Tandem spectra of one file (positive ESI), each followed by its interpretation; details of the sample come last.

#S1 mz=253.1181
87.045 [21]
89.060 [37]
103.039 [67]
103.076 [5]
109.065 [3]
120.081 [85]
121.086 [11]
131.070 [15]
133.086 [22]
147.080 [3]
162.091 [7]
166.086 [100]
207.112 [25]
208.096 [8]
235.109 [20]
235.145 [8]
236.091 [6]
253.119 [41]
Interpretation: [M+H]+ of C12H16N2O4; a weak lead is Ser-phe, NC(CO)C(=O)NC(Cc1ccccc1)C(=O)O or something close to it. Class: Carboxylic acids and derivatives. Retention 139 s.
Peak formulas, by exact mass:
- 253.119 precursor
- 236.091 C12H14NO4+ (loss of NH3)
- 235.109 C12H15N2O3+ (loss of H2O)
- 166.086 C9H12NO2+ (loss of C3H5NO2)
- 162.091 C10H12NO+ (loss of C2H5NO3)
- 133.086 C6H13O3+ (loss of C6H4N2O)
- 131.070 C6H11O3+ (loss of C6H6N2O)
- 120.081 C8H10N+ (loss of C4H7NO4)
- 103.076 C5H11O2+ (loss of C7H6N2O2)
- 103.039 C4H7O3+ (loss of C8H10N2O)
- 89.060 C4H9O2+ (loss of C8H8N2O2)
- 87.045 C4H7O2+ (loss of C8H10N2O2)

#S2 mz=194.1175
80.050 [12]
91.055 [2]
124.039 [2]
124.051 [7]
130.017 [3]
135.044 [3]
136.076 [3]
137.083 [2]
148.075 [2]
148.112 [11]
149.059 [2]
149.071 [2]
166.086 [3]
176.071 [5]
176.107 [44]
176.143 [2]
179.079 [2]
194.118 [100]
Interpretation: C11H16NO2+; most likely C11H15NO2 as [M+H]+. No structure assigned. Retention 137 s.
Peak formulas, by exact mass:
- 194.118 precursor
- 176.107 C11H14NO+ (loss of H2O)
- 166.086 C9H12NO2+ (loss of C2H4)
- 148.112 C10H14N+ (loss of CH2O2)
- 148.075 C9H10NO+ (loss of C2H6O)
- 136.076 C8H10NO+ (loss of C3H6O)
- 135.044 C8H7O2+ (loss of C3H9N)
- 124.039 C6H6NO2+ (loss of C5H10)
- 91.055 C7H7+ (loss of C4H9NO2)
- 80.050 C5H6N+ (loss of C6H10O2)

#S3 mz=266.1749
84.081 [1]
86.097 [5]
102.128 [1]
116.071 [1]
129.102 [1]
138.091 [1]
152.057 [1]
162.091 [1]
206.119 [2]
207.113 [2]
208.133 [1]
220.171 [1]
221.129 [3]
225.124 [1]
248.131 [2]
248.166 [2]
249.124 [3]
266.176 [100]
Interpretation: C15H24NO3+; most likely C15H23NO3 as [M+H]+. No structure assigned. Retention 126 s.
Peak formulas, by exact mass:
- 266.176 precursor
- 248.166 C15H22NO2+ (loss of H2O)
- 220.171 C14H22NO+ (loss of CH2O2)
- 208.133 C12H18NO2+ (loss of C3H6O)
- 206.119 C12H16NO2+ (loss of C3H8O)
- 162.091 C10H12NO+ (loss of C5H12O2)
- 138.091 C8H12NO+ (loss of C7H12O2)
- 116.071 C5H10NO2+ (loss of C10H14O)
- 102.128 C6H16N+ (loss of C9H8O3)
- 86.097 C5H12N+ (loss of C10H12O3)
- 84.081 C5H10N+ (loss of C10H14O3)

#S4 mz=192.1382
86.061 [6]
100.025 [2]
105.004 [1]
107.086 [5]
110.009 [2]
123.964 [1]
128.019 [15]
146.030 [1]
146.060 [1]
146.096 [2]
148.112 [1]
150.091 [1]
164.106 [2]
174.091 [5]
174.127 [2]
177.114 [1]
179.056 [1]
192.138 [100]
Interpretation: Ion formula probably C12H18NO+. Retention 127 s.

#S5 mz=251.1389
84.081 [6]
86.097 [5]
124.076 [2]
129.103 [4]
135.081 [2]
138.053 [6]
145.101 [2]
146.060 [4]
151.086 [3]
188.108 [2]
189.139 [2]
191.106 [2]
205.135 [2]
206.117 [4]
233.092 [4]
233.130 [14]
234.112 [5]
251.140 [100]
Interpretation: C13H19N2O3+; most likely C13H18N2O3 as [M+H]+. No structure assigned. Retention 134 s.
Peak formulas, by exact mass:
- 251.140 precursor
- 234.112 C13H16NO3+ (loss of NH3)
- 233.130 C13H17N2O2+ (loss of H2O)
- 205.135 C12H17N2O+ (loss of CH2O2)
- 189.139 C12H17N2+ (loss of CH2O3)
- 188.108 C12H14NO+ (loss of CH5NO2)
- 151.086 C8H11N2O+ (loss of C5H8O2)
- 146.060 C9H8NO+ (loss of C4H11NO2)
- 145.101 C11H13+ (loss of C2H6N2O3)
- 135.081 C9H11O+ (loss of C4H8N2O2)
- 129.103 C6H13N2O+ (loss of C7H6O2)
- 124.076 C7H10NO+ (loss of C6H9NO2)
- 86.097 C5H12N+ (loss of C8H7NO3)
- 84.081 C5H10N+ (loss of C8H9NO3)

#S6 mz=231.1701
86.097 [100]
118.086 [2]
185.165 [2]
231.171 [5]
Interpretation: [M+H]+ of C11H22N2O3; a weak lead is H-Ile-Val-OH, CCC(C)C(N)C(=O)NC(C(=O)O)C(C)C or something close to it. Retention 122 s.
Structure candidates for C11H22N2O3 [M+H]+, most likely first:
- 0.52 H-Ile-Val-OH, CCC(C)C(N)C(=O)NC(C(=O)O)C(C)C
- 0.06 Leucylvaline, CC(C)CC(N)C(=O)NC(C(=O)O)C(C)C
- 0.42 something else
Peak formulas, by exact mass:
- 231.171 precursor
- 86.097 C5H12N+ (loss of C6H11NO3)

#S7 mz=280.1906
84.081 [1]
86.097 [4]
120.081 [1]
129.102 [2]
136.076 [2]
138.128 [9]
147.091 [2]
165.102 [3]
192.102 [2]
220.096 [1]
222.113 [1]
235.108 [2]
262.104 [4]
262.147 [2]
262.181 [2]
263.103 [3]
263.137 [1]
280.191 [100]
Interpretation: C16H26NO3+; most likely C16H25NO3 as [M+H]+. No structure assigned. Retention 135 s.
Peak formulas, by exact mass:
- 280.191 precursor
- 262.181 C16H24NO2+ (loss of H2O)
- 222.113 C12H16NO3+ (loss of C4H10)
- 192.102 C11H14NO2+ (loss of C5H12O)
- 138.128 C9H16N+ (loss of C7H10O3)
- 136.076 C8H10NO+ (loss of C8H16O2)
- 120.081 C8H10N+ (loss of C8H16O3)
- 86.097 C5H12N+ (loss of C11H14O3)
- 84.081 C5H10N+ (loss of C11H16O3)

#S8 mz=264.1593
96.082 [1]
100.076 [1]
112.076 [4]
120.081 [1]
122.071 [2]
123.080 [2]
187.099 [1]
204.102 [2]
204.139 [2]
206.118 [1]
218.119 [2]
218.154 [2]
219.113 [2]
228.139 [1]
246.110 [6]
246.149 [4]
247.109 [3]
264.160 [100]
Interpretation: C15H22NO3+; most likely C15H21NO3 as [M+H]+. No structure assigned. Retention 132 s.
Peak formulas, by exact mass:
- 264.160 precursor
- 246.149 C15H20NO2+ (loss of H2O)
- 228.139 C15H18NO+ (loss of 2 H2O)
- 218.154 C14H20NO+ (loss of CH2O2)
- 218.119 C13H16NO2+ (loss of C2H6O)
- 206.118 C12H16NO2+ (loss of C3H6O)
- 204.139 C13H18NO+ (loss of C2H4O2)
- 204.102 C12H14NO2+ (loss of C3H8O)
- 187.099 C12H13NO+•
- 123.080 C8H11O+ (loss of C7H11NO2)
- 120.081 C8H10N+ (loss of C7H12O3)
- 112.076 C6H10NO+ (loss of C9H12O2)
- 100.076 C5H10NO+ (loss of C10H12O2)
- 96.082 C6H10N+ (loss of C9H12O3)

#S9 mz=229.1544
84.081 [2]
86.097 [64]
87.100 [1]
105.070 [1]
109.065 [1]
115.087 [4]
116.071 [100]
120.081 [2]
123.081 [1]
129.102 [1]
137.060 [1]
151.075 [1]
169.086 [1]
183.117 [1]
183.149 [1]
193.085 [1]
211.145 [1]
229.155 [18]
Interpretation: [M+H]+ of C11H20N2O3; a weak lead is H-Ile-Pro-OH, CCC(C)C(N)C(=O)N1CCCC1C(=O)O or something close to it. Retention 128 s.
Structure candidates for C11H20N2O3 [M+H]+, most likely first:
- 0.18 H-Ile-Pro-OH, CCC(C)C(N)C(=O)N1CCCC1C(=O)O
- 0.14 Leucylproline, CC(C)CC(N)C(=O)N1CCCC1C(=O)O
- 0.68 something else
Peak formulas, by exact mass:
- 229.155 precursor
- 116.071 C5H10NO2+ (loss of C6H11NO)
- 115.087 C5H11N2O+ (loss of C6H10O2)
- 86.097 C5H12N+ (loss of C6H9NO3)

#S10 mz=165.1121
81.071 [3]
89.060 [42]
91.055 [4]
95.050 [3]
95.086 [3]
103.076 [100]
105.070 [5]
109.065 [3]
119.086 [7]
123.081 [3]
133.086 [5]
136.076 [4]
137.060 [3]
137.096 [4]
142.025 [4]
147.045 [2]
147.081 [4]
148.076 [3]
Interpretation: [M+H]+ of C7H16O4; a weak lead is Triethylene glycol monomethyl ether, COCCOCCOCCO or something close to it. Retention 122 s.
Structure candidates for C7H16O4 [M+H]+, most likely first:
- 0.10 Triethylene glycol monomethyl ether, COCCOCCOCCO
- 0.90 something else
Peak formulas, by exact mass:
- 133.086 C6H13O3+ (loss of CH4O)
- 103.076 C5H11O2+ (loss of C2H6O2)
- 89.060 C4H9O2+ (loss of C3H8O2)

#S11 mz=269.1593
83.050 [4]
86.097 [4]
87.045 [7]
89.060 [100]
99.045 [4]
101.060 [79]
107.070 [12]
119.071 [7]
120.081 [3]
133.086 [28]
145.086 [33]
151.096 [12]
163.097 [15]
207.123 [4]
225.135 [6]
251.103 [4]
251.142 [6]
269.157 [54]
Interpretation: Ranked ion formulas (unconfirmed): C11H25O7+ (score 0.86, explains 79%). If right, neutral C11H24O7, [M+H]+. If C11H25O7+: main product ions: 207.123 C9H19O5+, 163.097 C7H15O4+, 151.096 C6H15O4+, 145.086 C7H13O3+, 133.086 C6H13O3+, 119.071 C5H11O3+, 107.070 C4H11O3+, 101.060 C5H9O2+, 89.060 C4H9O2+, 87.045 C4H7O2+, 83.050 C5H7O+. Retention 124 s.

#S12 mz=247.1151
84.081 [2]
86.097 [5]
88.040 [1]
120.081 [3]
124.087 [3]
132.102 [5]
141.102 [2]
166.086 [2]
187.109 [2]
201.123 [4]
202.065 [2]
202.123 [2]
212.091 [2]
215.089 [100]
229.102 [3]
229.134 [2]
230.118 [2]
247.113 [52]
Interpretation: Neutral losses: CH4O to 215.089. Ranked ion formulas (unconfirmed): C15H19OS+ (score 0.16, explains 29%). Retention 120 s.

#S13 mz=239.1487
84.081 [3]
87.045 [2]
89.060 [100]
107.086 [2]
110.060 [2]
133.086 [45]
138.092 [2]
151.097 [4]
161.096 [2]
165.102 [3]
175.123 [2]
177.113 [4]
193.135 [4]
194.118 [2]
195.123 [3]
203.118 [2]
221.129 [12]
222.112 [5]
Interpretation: Ranked ion formulas (unconfirmed): C10H23O6+ (score 0.82, explains 55%). If right, neutral C10H22O6, [M+H]+. If C10H23O6+: assigned ions: 133.086 C6H13O3+, 89.060 C4H9O2+. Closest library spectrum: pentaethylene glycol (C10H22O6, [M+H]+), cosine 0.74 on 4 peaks; too weak to name it. Retention 131 s.

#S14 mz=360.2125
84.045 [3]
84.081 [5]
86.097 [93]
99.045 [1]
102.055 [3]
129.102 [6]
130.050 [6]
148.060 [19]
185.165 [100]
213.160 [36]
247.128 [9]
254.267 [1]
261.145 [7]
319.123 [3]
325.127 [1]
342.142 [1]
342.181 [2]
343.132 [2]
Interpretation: [M+H]+ of C16H29N3O6; a weak lead is Ile-Val-Glu, CCC(C)C(N)C(=O)NC(C(=O)NC(CCC(=O)O)C(=O)O)C(C)C or something close to it. Retention 130 s.
Structure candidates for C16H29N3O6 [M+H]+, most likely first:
- 0.18 Leu-Val-Glu, CC(C)CC(N)C(=O)NC(C(=O)NC(CCC(=O)O)C(=O)O)C(C)C
- 0.09 Ile-Val-Glu, CCC(C)C(N)C(=O)NC(C(=O)NC(CCC(=O)O)C(=O)O)C(C)C
- 0.04 Val-Leu-Glu, CC(C)CC(NC(=O)C(N)C(C)C)C(=O)NC(CCC(=O)O)C(=O)O
- 0.69 something else
Peak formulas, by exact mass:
- 261.145 C11H21N2O5+ (loss of C5H9NO)
- 247.128 C10H19N2O5+ (loss of C6H11NO)
- 213.160 C11H21N2O2+ (loss of C5H9NO4)
- 185.165 C10H21N2O+ (loss of C6H9NO5)
- 148.060 C5H10NO4+
- 130.050 C5H8NO3+
- 129.102 C6H13N2O+
- 86.097 C5H12N+
- 84.081 C5H10N+

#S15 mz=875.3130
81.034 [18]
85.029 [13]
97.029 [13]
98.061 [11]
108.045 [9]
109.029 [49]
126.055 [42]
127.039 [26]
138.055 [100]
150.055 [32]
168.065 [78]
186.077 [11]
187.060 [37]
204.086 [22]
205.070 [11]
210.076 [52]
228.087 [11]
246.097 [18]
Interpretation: Ion formula probably C34H55N2O24+. Retention 138 s.
Peak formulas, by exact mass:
- 246.097 C10H16NO6+
- 228.087 C10H14NO5+
- 210.076 C10H12NO4+
- 205.070 C8H13O6+
- 204.086 C8H14NO5+
- 187.060 C8H11O5+
- 186.077 C8H12NO4+
- 168.065 C8H10NO3+
- 150.055 C8H8NO2+
- 138.055 C7H8NO2+
- 127.039 C6H7O3+
- 126.055 C6H8NO2+
- 109.029 C6H5O2+
- 108.045 C6H6NO+
- 98.061 C5H8NO+
- 97.029 C5H5O2+
- 85.029 C4H5O2+
- 81.034 C5H5O+

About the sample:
Source given for the study: environmental samples
MS platform: Q Exactive
Preparation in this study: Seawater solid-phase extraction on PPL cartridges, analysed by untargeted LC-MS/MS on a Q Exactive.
Material: coastal sea water DOM
Extract: PPL solid-phase extraction
Title: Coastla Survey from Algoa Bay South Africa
